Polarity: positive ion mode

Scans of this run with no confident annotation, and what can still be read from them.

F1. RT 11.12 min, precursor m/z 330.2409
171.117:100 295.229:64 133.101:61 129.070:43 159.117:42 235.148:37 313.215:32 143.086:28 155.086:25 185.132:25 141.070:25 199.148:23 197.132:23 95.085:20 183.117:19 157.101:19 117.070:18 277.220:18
Candidate ion formulas, none certain: C21H32NO2+ (score 0.87, explains 96%). The first would be C21H31NO2 as [M+H]+. Under C21H32NO2+: main product ions: 313.215 C21H29O2+, 235.148 C18H19+, 199.148 C15H19+, 197.132 C15H17+, 185.132 C14H17+, 183.117 C14H15+, 171.117 C13H15+, 159.117 C12H15+, 157.101 C12H13+, 155.086 C12H11+, 143.086 C11H11+, 141.070 C11H9+, 133.101 C10H13+, 129.070 C10H9+, 117.070 C9H9+, 95.085 C7H11+. Precursor loses NH3 to 313.215.

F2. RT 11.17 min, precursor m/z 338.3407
338.341:100[C22H44NO+ precursor] 97.101:62[C7H13+] 83.086:56[C6H11+] 95.086:48[C7H11+] 81.070:39[C6H9+] 321.315:38[C22H41O+ (NH3 lost)] 135.117:37[C10H15+] 303.304:34[C22H39+ (H2O + NH3 lost)] 109.101:31[C8H13+] 121.101:30[C9H13+] 111.117:30[C8H15+] 149.132:24[C11H17+] 107.085:23[C8H11+] 303.227:23 114.091:20[C6H12NO+] 111.080:19[C7H11O+] 97.065:18[C6H9O+] 93.070:18[C7H9+]
C22H44NO+; most likely C22H43NO as [M+H]+. No structure assigned. Likely class: Fatty Acyls.

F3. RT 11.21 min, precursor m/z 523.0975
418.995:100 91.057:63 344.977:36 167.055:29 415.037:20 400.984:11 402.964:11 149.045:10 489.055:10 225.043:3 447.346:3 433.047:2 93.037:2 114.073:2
Likely siloxane background ion.

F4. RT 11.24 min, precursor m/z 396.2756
89.060:100 305.174:91 85.065:82[C5H9O+] 133.086:71 379.306:50 379.248:46[C22H35O5+ (NH3 lost)] 361.237:42[C22H33O4+ (H2O + NH3 lost)] 85.101:40[C6H13+] 239.149:38 259.169:22 203.107:17[C13H15O2+] 195.102:16[C11H15O3+] 177.091:14[C11H13O2+] 221.154:14[C14H21O2+] 177.112:13 205.086:13[C12H13O3+] 287.165:12 83.086:11[C6H11+]
C22H38NO5+; most likely C22H34O5 as [M+NH4]+. No structure assigned. This scan alone may not settle the call.

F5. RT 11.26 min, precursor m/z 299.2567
81.070:100[C6H9+] 95.086:93[C7H11+] 83.086:63[C6H11+] 97.101:61[C7H13+] 109.101:50[C8H13+] 123.117:41[C9H15+] 253.195:40 141.127:37[C9H17O+] 155.143:34[C10H19O+] 245.226:34[C18H29+ (3 H2O lost)] 133.101:32[C10H13+] 263.237:29[C18H31O+ (2 H2O lost)] 111.117:28[C8H15+] 107.085:24[C8H11+] 121.101:23[C9H13+] 147.117:22[C11H15+] 161.133:21[C12H17+] 229.122:21
C18H35O3+; most likely C18H34O3 as [M+H]+. No structure assigned.
Structure candidates for C18H34O3 [M+H]+, most likely first: FA 18:1+1O, CCCCCCCCC1OC1CCCCCCCC(=O)O: 0.24; 10-Oxooctadecanoic acid, CCCCCCCCC(=O)CCCCCCCCC(=O)O: 0.05; 12-Oxooctadecanoic acid, CCCCCCC(=O)CCCCCCCCCCC(=O)O: 0.04; none of these: 0.67

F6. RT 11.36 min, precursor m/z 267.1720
98.984:100[H4O4P+] 239.201:14 95.086:3 155.047:2 81.070:2 217.195:2 109.101:2
Likely Tributyl phosphate, CCCCOP(=O)(OCCCC)OCCCC (C12H27O4P, [M+H]+).
Structure candidates for C12H27O4P [M+H]+, most likely first: Tributyl phosphate, CCCCOP(=O)(OCCCC)OCCCC: 0.81; none of these: 0.19

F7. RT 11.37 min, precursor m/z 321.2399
149.133:100[C11H17+] 303.231:94[C20H31O2+ (H2O lost)] 109.101:55[C8H13+] 107.086:47[C8H11+] 285.221:46[C20H29O+ (2 H2O lost)] 123.117:45[C9H15+] 257.226:28[C19H29+ (CH2O2 + H2O lost)] 121.101:25[C9H13+] 95.086:22[C7H11+] 147.117:21[C11H15+] 135.117:17[C10H15+] 93.070:17[C7H9+] 275.237:16[C19H31O+ (CH2O2 lost)] 81.070:13[C6H9+] 159.117:12[C12H15+] 201.164:11[C15H21+] 119.085:10[C9H11+] 145.101:10[C11H13+]
C20H33O3+; most likely C20H32O3 as [M+H]+. No structure assigned.

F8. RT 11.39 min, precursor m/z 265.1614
265.162:100[C16H25OS+ precursor] 191.089:27[C12H15S+ (C4H10O lost)] 163.058:26[C10H11S+] 177.073:21[C11H13S+ (C5H12O lost)] 149.042:19[C9H9S+] 205.105:8[C13H17S+ (C3H8O lost)] 145.101:6[C11H13+] 135.026:5[C8H7S+] 159.117:5[C12H15+] 247.219:4 215.180:4[C16H23+ (H2OS lost)] 247.151:4[C16H23S+ (H2O lost)] 95.086:3[C7H11+] 214.171:3[C16H22+•] 131.085:3[C10H11+] 121.101:3[C9H13+] 165.074:3[C10H13S+] 81.070:2[C6H9+]
Best ion formula, uncertain: C16H25OS+.

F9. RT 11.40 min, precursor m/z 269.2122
155.107:100[C9H15O2+] 141.127:20[C9H17O+] 125.096:19[C8H13O+] 223.206:17[C15H27O+ (CH2O2 lost)] 81.070:15[C6H9+] 251.200:13[C16H27O2+ (H2O lost)] 95.086:12[C7H11+] 109.101:11[C8H13+] 123.117:11[C9H15+] 121.101:9[C9H13+] 85.101:7[C6H13+] 113.096:7[C7H13O+] 135.117:7[C10H15+] 97.101:7[C7H13+] 107.086:6[C8H11+] 93.070:6[C7H9+] 233.190:5[C16H25O+ (2 H2O lost)] 149.133:5[C11H17+]
A weak lead: FA 16:2;O, C16H28O3, [M+H]+.

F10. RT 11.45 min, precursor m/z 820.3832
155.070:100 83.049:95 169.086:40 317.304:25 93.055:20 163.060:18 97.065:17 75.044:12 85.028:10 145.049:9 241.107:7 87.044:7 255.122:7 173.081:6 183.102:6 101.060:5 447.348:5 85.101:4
Fragments with one fitting formula: 93.055 C3H9O3+, 87.044 C4H7O2+, 85.028 C4H5O2+, 75.044 C3H7O2+.

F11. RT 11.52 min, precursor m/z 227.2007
135.117:100 191.179:100[C14H23+ (2 H2O lost)] 83.086:78[C6H11+] 95.086:76[C7H11+] 121.101:65[C9H13+] 97.101:63[C7H13+] 81.070:58[C6H9+] 107.085:57[C8H11+] 109.101:54[C8H13+] 93.070:44[C7H9+] 149.133:42[C11H17+ (C3H10O2 lost)] 209.190:39[C14H25O+ (H2O lost)] 97.065:39[C6H9O+] 111.117:31[C8H15+] 125.096:30[C8H13O+] 139.112:29[C9H15O+ (C5H12O lost)] 111.080:25[C7H11O+] 85.101:23[C6H13+]
C14H27O2+; most likely C14H26O2 as [M+H]+. No structure assigned.
Structure candidates, most likely first: delta-Tetradecalactone, CCCCCCCCCC1CCCC(=O)O1 as [M+H]+: 0.25; gamma-Tetradecalactone, CCCCCCCCCCC1CCC(=O)O1 as [M+H]+: 0.07; hydroxytetradecanoate, CCCCCCCCCCCC(O)CC(=O)O as [M+H-H2O]+: 0.06; none of these: 0.62

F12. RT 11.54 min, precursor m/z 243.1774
243.178:100[C14H27OS+ precursor] 95.086:12[C7H11+] 81.070:10[C6H9+] 109.101:10[C8H13+] 97.101:7[C7H13+] 123.117:6[C9H15+] 111.117:5[C8H15+] 77.006:5[C2H5OS+] 83.086:5[C6H11+] 137.132:4[C10H17+] 193.195:3[C14H25+ (H2OS lost)] 147.084:2[C7H15OS+ (C7H12 lost)] 133.068:2[C6H13OS+] 91.021:2[C3H7OS+] 121.101:2[C9H13+] 105.037:1[C4H9OS+] 119.052:1[C5H11OS+] 85.101:1[C6H13+]
C14H27OS+; most likely C14H26OS as [M+H]+. No structure assigned.

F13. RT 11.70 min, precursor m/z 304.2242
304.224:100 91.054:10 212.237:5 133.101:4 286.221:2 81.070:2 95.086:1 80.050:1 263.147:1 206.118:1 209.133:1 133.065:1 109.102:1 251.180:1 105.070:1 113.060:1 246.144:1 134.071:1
Fragments with one fitting formula: 113.060 C6H9O2+, 109.102 C8H13+, 95.086 C7H11+, 91.054 C7H7+, 81.070 C6H9+, 80.050 C5H6N+. Commonly read as 91.054 (benzyl or tropylium), though other structures fit.

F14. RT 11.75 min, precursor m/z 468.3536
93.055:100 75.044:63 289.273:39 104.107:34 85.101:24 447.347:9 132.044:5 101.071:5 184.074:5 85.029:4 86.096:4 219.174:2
Candidate ion formulas, none certain: C23H50NO8+ (score 0.39, explains 87%). Fragments with one fitting formula: 104.107 C5H14NO+, 101.071 C4H9N2O+, 93.055 C3H9O3+, 85.101 C6H13+, 75.044 C3H7O2+. Commonly read as 104.107 (choline), though other structures fit.

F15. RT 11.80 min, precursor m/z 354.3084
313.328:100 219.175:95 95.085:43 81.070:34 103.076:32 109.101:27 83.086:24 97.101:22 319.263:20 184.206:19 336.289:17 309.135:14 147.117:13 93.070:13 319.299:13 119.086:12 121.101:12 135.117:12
Fragments with one fitting formula: 147.117 C11H15+, 135.117 C10H15+, 121.101 C9H13+, 119.086 C9H11+, 109.101 C8H13+, 97.101 C7H13+, 95.085 C7H11+, 93.070 C7H9+, 83.086 C6H11+, 81.070 C6H9+.

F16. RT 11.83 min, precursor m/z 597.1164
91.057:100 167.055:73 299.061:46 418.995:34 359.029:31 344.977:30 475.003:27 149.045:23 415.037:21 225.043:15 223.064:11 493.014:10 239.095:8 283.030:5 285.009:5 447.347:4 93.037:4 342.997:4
Likely siloxane background ion.

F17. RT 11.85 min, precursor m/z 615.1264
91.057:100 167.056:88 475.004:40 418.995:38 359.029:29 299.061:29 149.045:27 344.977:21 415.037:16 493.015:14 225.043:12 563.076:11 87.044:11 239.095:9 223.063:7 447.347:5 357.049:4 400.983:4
Likely siloxane background ion.

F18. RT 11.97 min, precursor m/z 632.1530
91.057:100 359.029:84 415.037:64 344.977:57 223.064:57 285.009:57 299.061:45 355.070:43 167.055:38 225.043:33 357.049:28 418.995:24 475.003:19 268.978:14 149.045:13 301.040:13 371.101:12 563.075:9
Likely siloxane background ion.

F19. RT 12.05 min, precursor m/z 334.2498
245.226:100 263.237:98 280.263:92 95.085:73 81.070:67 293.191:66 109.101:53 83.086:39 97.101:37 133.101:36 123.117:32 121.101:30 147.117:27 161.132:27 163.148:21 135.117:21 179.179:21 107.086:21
Fragments with one fitting formula: 163.148 C12H19+, 161.132 C12H17+, 147.117 C11H15+, 135.117 C10H15+, 133.101 C10H13+, 123.117 C9H15+, 121.101 C9H13+, 109.101 C8H13+, 107.086 C8H11+, 97.101 C7H13+, 95.085 C7H11+, 83.086 C6H11+, 81.070 C6H9+.

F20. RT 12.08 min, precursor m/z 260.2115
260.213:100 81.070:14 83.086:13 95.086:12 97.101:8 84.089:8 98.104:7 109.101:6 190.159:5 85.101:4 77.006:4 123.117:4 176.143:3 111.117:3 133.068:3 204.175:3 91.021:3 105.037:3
Candidate ion formulas, none certain: C16H26N3+ (score 0.60, explains 65%). Under C16H26N3+: assigned ions: 204.175 C14H22N+, 190.159 C13H20N+, 176.143 C12H18N+, 123.117 C9H15+, 111.117 C8H15+, 109.101 C8H13+, 97.101 C7H13+, 95.086 C7H11+, 85.101 C6H13+, 83.086 C6H11+, 81.070 C6H9+.

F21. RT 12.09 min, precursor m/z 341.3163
296.258:100[C18H34NO2+ (C2H7N lost)] 233.226:65[C17H29+] 121.101:59[C9H13+] 95.085:44[C7H11+] 135.117:42[C10H15+] 81.070:39[C6H9+] 261.221:35 297.242:32 279.231:30 109.101:30[C8H13+] 107.085:25[C8H11+] 149.132:24[C11H17+] 93.070:20[C7H9+] 243.211:20 83.086:17[C6H11+] 123.117:14[C9H15+] 137.133:14[C10H17+] 97.101:12[C7H13+]
Best ion formula, uncertain: C20H41N2O2+. Another ion of the same compound would help confirm this.

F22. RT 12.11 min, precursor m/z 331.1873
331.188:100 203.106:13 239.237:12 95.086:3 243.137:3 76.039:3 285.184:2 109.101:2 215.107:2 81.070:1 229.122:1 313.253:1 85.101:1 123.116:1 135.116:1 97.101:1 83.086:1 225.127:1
Fragments with one fitting formula: 135.116 C10H15+, 123.116 C9H15+, 109.101 C8H13+, 97.101 C7H13+, 95.086 C7H11+, 85.101 C6H13+, 83.086 C6H11+, 81.070 C6H9+, 76.039 C2H6NO2+.

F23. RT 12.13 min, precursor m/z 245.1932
245.193:100[C14H29OS+ precursor] 83.086:12[C6H11+] 97.101:10[C7H13+] 77.006:7[C2H5OS+] 91.021:5[C3H7OS+] 87.026:4[C4H7S+] 95.086:4[C7H11+] 81.070:4[C6H9+] 111.117:4[C8H15+] 175.115:3[C9H19OS+ (C5H10 lost)] 85.101:2[C6H13+] 109.101:2[C8H13+] 115.058:2[C6H11S+] 101.042:2[C5H9S+] 157.105:1[C9H17S+ (C5H12O lost)] 189.130:1[C10H21OS+ (C4H8 lost)] 105.037:1[C4H9OS+] 123.117:1[C9H15+]
C14H29OS+; most likely C14H28OS as [M+H]+. No structure assigned.

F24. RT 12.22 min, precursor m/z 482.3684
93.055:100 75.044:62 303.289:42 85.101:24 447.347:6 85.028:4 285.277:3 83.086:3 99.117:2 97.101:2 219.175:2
Candidate ion formulas, none certain: C24H52NO8+ (score 0.85, explains 92%). The first would be C24H48O8 as [M+NH4]+. Under C24H52NO8+: assigned ions: 303.289 C18H39O3+, 93.055 C3H9O3+, 85.101 C6H13+, 85.028 C4H5O2+, 75.044 C3H7O2+.

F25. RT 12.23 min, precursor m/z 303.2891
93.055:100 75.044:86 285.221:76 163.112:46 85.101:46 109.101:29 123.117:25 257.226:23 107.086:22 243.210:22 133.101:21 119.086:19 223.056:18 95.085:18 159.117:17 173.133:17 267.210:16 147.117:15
Fragments with one fitting formula: 95.085 C7H11+, 93.055 C3H9O3+, 85.101 C6H13+, 75.044 C3H7O2+.
